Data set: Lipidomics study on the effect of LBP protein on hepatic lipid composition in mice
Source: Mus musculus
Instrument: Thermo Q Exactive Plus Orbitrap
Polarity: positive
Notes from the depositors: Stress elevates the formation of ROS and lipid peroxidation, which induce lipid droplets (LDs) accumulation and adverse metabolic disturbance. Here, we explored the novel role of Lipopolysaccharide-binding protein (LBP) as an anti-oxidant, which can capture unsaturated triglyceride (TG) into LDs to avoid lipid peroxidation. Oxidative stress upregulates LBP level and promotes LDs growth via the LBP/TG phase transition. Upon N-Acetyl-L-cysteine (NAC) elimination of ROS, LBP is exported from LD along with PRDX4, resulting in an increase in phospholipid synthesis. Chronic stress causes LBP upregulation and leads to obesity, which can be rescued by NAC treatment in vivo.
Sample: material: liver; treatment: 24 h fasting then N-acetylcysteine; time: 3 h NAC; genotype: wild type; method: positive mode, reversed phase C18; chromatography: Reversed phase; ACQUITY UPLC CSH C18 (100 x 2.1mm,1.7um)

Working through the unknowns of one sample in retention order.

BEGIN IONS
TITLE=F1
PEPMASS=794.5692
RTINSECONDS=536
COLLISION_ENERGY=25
184.0729 100 C5H15NO4P+
625.5179 64
339.2882 33
170.0572 24 C4H13NO4P+
185.0763 16
605.5412 10
95.0858 7 C7H11+
653.5345 6
81.0703 6 C6H9+
186.0772 6
203.1789 5 C15H23+
86.0967 5 C5H12N+
91.0545 4
109.1012 4
135.1167 4
121.1011 4
119.0854 3
93.0702 3
END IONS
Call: Composition C45H81NO8P+; not identified further. A better scan would help confirm this. (p = 0.97)

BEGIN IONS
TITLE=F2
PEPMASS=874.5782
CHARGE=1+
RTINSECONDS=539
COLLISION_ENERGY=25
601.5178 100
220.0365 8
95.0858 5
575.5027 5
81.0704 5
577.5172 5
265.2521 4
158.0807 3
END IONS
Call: Fragments with one fitting formula: 95.0858 C7H11+, 81.0704 C6H9+. No confident formula. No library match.

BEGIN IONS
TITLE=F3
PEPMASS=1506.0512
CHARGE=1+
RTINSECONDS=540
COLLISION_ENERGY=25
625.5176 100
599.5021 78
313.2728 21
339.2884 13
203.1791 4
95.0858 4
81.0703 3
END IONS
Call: Best ion formula, uncertain: C82H152N2NaO16P2+. This ion alone may not settle the call. Much of the strong signal is not assigned to this ion.

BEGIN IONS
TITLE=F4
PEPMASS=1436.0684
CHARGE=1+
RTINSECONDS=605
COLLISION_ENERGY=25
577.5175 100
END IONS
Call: Best ion formula, uncertain: C78H153N2O16P2+. This ion alone may not settle the call. Much of the strong signal is not assigned to this ion.

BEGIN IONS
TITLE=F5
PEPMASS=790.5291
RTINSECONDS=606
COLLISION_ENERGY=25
649.5159 100 C41H70NaO4+ loss of C2H8NO4P
184.0730 88
164.0080 41 C2H8NNaO4P+
186.0775 35 C8H12NO4+
185.0765 34
605.5494 32
747.4927 29 C41H73NaO8P+ loss of C2H5N
790.5212 29
120.9661 20
627.5345 14
341.3041 9
187.0806 8
86.0969 4 C5H12N+
95.0859 4
667.5257 3
463.2216 3
END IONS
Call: Best ion formula, uncertain: C43H78NNaO8P+. (p = 0.30)

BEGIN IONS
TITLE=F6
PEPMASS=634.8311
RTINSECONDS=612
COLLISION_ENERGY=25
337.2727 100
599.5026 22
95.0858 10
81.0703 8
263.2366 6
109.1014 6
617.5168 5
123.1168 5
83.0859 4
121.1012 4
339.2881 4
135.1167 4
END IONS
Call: Fragments with one fitting formula: 109.1014 C8H13+, 95.0858 C7H11+, 81.0703 C6H9+. No confident formula. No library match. The spectrum may be mixed.

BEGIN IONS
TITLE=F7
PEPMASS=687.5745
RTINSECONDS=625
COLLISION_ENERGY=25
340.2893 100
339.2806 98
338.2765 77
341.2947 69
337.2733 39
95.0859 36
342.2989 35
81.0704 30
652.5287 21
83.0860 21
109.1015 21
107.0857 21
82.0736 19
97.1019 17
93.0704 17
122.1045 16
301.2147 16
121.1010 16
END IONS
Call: Fragments with one fitting formula: 121.1010 C9H13+, 109.1015 C8H13+, 107.0857 C8H11+, 97.1019 C7H13+, 95.0859 C7H11+, 93.0704 C7H9+, 83.0860 C6H11+, 81.0704 C6H9+. No confident formula. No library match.

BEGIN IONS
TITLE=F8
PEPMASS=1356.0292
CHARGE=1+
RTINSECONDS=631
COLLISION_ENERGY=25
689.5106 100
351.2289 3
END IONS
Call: Composition C86H140NaO10+; not identified further. This ion alone may not settle the call. Much of the strong signal is not assigned to this ion.

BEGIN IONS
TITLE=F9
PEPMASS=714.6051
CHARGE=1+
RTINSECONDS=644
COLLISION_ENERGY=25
313.2731 100 C19H37O3+
573.4866 87 C37H65O4+ loss of C8H15NO
95.0857 41 C7H11+
301.2336 39
677.2377 38
109.1010 36 C8H13+
325.3673 33
337.2741 33 C21H37O3+
221.2216 26
END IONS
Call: Best ion formula, uncertain: C45H80NO5+.

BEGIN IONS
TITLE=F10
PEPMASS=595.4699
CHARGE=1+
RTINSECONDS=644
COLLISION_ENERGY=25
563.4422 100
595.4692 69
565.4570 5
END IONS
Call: Formula candidates: C32H68O7P+ (score 0.15, explains 64%). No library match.

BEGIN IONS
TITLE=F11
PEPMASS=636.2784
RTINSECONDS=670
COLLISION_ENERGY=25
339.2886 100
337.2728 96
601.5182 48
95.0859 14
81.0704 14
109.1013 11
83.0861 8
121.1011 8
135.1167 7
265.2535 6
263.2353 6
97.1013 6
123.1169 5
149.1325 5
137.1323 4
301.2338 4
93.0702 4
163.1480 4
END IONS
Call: Fragments with one fitting formula: 149.1325 C11H17+, 135.1167 C10H15+, 123.1169 C9H15+, 121.1011 C9H13+, 109.1013 C8H13+, 97.1013 C7H13+, 95.0859 C7H11+, 83.0861 C6H11+, 81.0704 C6H9+. No confident formula. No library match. The spectrum may be mixed.

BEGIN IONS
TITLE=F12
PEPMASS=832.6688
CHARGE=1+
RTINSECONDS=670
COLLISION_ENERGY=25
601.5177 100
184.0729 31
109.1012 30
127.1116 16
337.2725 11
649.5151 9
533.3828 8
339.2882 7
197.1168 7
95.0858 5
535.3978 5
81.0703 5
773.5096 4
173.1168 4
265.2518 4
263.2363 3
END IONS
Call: Fragments with one fitting formula: 109.1012 C8H13+, 95.0858 C7H11+. No confident formula. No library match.

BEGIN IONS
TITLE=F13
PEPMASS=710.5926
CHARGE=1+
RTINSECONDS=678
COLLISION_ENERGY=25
575.5020 100 C37H67O4+ loss of C5H13NO3
395.3144 32
419.3147 32
95.0859 6 C7H11+
313.2729 6
263.2359 5
83.0496 5 C5H7O+
81.0704 5 C6H9+
239.2359 4
109.1012 4 C8H13+
337.2728 4
642.5169 3
157.0855 3
123.1167 3
END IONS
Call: Best ion formula, uncertain: C42H80NO7+. (p = 0.54)

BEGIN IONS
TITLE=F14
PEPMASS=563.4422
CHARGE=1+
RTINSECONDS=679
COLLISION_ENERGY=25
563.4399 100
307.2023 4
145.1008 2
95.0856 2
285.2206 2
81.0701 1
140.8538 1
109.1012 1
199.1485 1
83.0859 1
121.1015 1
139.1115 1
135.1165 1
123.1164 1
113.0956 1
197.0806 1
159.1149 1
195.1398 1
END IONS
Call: Fragments with one fitting formula: 145.1008 C11H13+, 135.1165 C10H15+, 123.1164 C9H15+, 121.1015 C9H13+, 109.1012 C8H13+, 95.0856 C7H11+, 83.0859 C6H11+, 81.0701 C6H9+. No confident formula. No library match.

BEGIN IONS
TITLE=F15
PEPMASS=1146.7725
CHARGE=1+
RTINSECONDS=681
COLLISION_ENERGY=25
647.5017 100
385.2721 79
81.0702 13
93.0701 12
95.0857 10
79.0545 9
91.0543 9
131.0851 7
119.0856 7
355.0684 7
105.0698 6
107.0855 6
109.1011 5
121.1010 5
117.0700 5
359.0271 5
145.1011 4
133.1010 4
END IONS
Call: Fragments with one fitting formula: 131.0851 C10H11+, 121.1010 C9H13+, 119.0856 C9H11+, 109.1011 C8H13+, 107.0855 C8H11+, 105.0698 C8H9+, 95.0857 C7H11+, 93.0701 C7H9+, 91.0543 C7H7+, 81.0702 C6H9+, 79.0545 C6H7+. No confident formula. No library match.

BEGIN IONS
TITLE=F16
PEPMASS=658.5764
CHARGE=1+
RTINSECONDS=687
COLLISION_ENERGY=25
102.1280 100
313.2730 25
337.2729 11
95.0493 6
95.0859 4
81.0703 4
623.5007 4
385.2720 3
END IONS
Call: Formula candidates: C42H76NO4+ (score 0.88, explains 92%). Under C42H76NO4+: fragment formulas: 337.2729 C21H37O3+, 313.2730 C19H37O3+, 95.0859 C7H11+, 95.0493 C6H7O+. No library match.

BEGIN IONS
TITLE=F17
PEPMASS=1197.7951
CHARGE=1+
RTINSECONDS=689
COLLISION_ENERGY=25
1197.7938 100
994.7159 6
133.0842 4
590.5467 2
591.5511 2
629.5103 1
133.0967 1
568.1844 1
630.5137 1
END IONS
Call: Composition C62H114N2NaO18+; not identified further. This ion alone may not settle the call.

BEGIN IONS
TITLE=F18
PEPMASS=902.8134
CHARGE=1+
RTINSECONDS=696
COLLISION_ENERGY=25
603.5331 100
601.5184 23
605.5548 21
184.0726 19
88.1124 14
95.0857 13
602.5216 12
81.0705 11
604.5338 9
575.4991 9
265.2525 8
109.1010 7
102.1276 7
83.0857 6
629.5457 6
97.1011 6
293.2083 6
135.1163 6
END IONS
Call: Composition C57H108NO6+; not identified further.

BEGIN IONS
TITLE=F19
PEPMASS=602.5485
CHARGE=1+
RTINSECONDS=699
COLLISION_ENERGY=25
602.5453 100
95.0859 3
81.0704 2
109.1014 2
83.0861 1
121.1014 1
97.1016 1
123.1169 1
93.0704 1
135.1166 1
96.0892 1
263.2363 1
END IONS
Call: Fragments with one fitting formula: 135.1166 C10H15+, 123.1169 C9H15+, 121.1014 C9H13+, 109.1014 C8H13+, 97.1016 C7H13+, 95.0859 C7H11+, 93.0704 C7H9+, 83.0861 C6H11+, 81.0704 C6H9+. No confident formula. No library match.

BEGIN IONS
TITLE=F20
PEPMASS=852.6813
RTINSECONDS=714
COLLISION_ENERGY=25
184.0729 100 C5H15NO4P+
793.5685 34
162.9553 19
86.0968 12 C5H12N+
669.5768 6
END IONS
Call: Ion C50H95NO7P+, likely [M+H]+ of C50H94NO7P; structure open. (p = 0.84) The spectrum may be mixed.

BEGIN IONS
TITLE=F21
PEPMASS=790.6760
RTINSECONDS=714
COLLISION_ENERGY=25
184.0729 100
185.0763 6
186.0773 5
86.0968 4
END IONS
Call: Best ion formula, uncertain: C44H93N3O6P+. This ion alone may not settle the call. (p = 0.70) The spectrum may be mixed.

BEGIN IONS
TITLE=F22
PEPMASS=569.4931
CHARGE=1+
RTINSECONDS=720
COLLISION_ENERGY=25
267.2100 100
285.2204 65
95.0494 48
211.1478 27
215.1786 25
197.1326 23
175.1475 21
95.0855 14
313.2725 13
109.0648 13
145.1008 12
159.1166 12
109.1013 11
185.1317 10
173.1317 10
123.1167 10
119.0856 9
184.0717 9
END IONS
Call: Best ion formula, uncertain: C38H65O3+.

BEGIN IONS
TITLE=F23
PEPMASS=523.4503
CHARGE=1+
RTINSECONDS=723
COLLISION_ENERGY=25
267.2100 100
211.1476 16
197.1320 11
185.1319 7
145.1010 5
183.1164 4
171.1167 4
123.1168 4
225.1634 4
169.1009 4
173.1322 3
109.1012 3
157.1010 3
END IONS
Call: Composition C36H59O2+; not identified further.

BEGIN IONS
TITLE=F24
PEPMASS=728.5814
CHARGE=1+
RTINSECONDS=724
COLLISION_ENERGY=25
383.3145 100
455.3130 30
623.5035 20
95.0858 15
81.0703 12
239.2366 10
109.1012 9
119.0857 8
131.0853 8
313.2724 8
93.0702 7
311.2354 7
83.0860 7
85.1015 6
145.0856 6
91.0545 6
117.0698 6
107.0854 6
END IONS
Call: Composition C45H78NO6+; not identified further.

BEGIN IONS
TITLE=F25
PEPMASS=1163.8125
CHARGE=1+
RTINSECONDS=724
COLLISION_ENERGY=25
264.2680 100 C18H34N+
204.0864 79 C8H14NO5+
618.6176 56
186.0758 32 C8H12NO4+
600.6068 15
126.0549 13 C6H8NO2+
282.2784 12 C18H36NO+
144.0652 10 C6H10NO3+
138.0548 10 C7H8NO2+
575.5010 10
942.7200 9
252.2679 7
1145.8041 7 C61H113N2O17+ loss of H2O
366.1392 6 C14H24NO10+
168.0652 5 C8H10NO3+
601.5156 5
780.6712 5 C47H90NO7+
250.2520 4
END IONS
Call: [M+H]+ of C61H114N2O18; a weak lead is GA2 d18:1/23:0, CCCCCCCCCCCCCC=CC(O)C(COC1OC(CO)C(OC2OC(CO)C(OC3OC(CO)C(O)C(O)C3NC(C)=O)C(O)C2O)C(O)C1O)NC(=O)CCCCCCCCCCCCCCCCCCCCCC or something close to it. Likely class: Sphingolipids. (p = 0.52).
Chance of each structure for C61H114N2O18 [M+H]+: 36% GA2 d18:1/23:0, CCCCCCCCCCCCCC=CC(O)C(COC1OC(CO)C(OC2OC(CO)C(OC3OC(CO)C(O)C(O)C3NC(C)=O)C(O)C2O)C(O)C1O)NC(=O)CCCCCCCCCCCCCCCCCCCCCC | 64% other
